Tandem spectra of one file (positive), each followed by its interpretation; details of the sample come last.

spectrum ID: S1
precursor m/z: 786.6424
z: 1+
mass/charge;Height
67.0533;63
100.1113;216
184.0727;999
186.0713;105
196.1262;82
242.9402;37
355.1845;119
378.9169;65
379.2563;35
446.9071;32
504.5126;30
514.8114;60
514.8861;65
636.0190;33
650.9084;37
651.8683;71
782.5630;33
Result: Small ions: 100.1113 C6H14N+, 67.0533 C5H7+.

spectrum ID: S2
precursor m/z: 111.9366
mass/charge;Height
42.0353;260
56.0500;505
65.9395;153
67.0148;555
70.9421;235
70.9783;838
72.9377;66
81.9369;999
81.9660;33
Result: Likely inorganic or metal-containing ion.

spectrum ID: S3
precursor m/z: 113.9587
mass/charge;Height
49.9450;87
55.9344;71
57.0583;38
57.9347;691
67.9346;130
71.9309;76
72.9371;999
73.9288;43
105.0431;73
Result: Likely inorganic or metal-containing ion.

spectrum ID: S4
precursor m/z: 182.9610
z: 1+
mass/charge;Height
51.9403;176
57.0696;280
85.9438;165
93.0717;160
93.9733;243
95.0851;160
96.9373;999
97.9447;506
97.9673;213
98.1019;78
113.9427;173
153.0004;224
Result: Likely inorganic or metal-containing ion.

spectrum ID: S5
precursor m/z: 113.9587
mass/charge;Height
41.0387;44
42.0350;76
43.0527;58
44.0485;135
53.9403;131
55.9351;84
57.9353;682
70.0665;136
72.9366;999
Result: Likely inorganic or metal-containing ion.

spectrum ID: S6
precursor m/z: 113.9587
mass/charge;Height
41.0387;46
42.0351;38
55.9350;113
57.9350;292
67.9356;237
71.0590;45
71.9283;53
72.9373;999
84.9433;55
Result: Likely inorganic or metal-containing ion.

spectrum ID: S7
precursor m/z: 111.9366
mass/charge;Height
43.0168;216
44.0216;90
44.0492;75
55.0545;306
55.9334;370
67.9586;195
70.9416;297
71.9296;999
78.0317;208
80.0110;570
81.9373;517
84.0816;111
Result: Unknown.

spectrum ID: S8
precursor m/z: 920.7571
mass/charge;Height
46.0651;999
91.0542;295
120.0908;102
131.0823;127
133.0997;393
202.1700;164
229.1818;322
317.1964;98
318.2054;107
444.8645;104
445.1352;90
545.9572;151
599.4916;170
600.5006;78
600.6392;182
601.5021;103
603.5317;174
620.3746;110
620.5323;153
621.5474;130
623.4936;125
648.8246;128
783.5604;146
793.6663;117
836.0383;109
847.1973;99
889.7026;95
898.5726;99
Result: Small ions: 91.0542 C7H7+, 46.0651 C2H8N+. Commonly read as 91.0542 (benzyl or tropylium), though other structures fit.

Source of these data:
Species: Homo sapiens
MS platform: 6545 Q-TOF LC/MS
Study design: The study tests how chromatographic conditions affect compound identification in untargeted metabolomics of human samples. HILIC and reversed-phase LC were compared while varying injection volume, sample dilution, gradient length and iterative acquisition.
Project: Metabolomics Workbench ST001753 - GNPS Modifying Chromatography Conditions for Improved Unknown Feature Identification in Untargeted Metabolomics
Keywords: GNPS
MassIVE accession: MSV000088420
